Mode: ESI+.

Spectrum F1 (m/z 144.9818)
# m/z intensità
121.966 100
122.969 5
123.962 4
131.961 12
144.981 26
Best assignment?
Reads as inorganic or metal-containing ion. Estimated probability 0.80. tR 730 s.

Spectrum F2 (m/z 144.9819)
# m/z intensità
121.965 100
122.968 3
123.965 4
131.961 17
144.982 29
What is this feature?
Reads as inorganic or metal-containing ion. Estimated probability 0.80. tR 730 s.

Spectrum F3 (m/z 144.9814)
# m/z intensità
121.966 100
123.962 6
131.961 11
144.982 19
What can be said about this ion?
Reads as inorganic or metal-containing ion. Estimated probability 0.80. tR 731 s.

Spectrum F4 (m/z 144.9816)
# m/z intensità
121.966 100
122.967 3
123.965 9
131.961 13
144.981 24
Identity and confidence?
Reads as inorganic or metal-containing ion. Estimated probability 0.80. tR 732 s.

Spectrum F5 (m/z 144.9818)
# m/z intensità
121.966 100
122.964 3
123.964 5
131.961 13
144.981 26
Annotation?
Reads as inorganic or metal-containing ion. Estimated probability 0.80. tR 733 s.

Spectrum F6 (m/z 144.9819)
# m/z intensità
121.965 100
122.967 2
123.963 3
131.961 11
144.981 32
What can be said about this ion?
Reads as inorganic or metal-containing ion. Estimated probability 0.80. tR 733 s.

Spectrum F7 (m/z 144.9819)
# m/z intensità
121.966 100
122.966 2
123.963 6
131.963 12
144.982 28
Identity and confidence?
Reads as inorganic or metal-containing ion. Estimated probability 0.80. tR 735 s.

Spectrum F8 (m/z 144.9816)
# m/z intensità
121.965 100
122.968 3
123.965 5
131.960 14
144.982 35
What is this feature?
Reads as inorganic or metal-containing ion. Estimated probability 0.80. tR 736 s.

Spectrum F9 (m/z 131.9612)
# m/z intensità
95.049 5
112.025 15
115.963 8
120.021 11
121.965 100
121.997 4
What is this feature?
Reads as inorganic or metal-containing ion. This scan alone may not settle the call. Estimated probability 0.75. tR 738 s.

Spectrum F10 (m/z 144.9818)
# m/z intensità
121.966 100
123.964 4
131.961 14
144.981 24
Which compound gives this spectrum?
Reads as inorganic or metal-containing ion. Estimated probability 0.80. tR 738 s.

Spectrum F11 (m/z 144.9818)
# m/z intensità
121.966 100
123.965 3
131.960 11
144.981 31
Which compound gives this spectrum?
Reads as inorganic or metal-containing ion. Estimated probability 0.80. tR 739 s.

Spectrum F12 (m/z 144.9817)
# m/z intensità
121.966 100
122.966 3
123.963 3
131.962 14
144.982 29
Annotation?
Reads as inorganic or metal-containing ion. Estimated probability 0.80. tR 740 s.

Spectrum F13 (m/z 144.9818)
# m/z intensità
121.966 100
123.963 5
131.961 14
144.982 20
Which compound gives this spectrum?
Reads as inorganic or metal-containing ion. Estimated probability 0.80. tR 741 s.

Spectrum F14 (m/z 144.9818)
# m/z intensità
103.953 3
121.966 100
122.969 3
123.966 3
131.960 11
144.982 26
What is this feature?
Reads as inorganic or metal-containing ion. Estimated probability 0.80. tR 742 s.

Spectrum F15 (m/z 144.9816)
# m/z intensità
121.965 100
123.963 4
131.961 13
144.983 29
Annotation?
Reads as inorganic or metal-containing ion. Estimated probability 0.80. tR 742 s.

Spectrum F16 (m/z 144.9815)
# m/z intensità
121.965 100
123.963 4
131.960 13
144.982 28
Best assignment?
Reads as inorganic or metal-containing ion. Estimated probability 0.80. tR 743 s.

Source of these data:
Organism or sample type: Citrus sinensis
Instrument: maXis 4G
Extract: ethanol
Strain: Valencia orange
Material: leaf
Study: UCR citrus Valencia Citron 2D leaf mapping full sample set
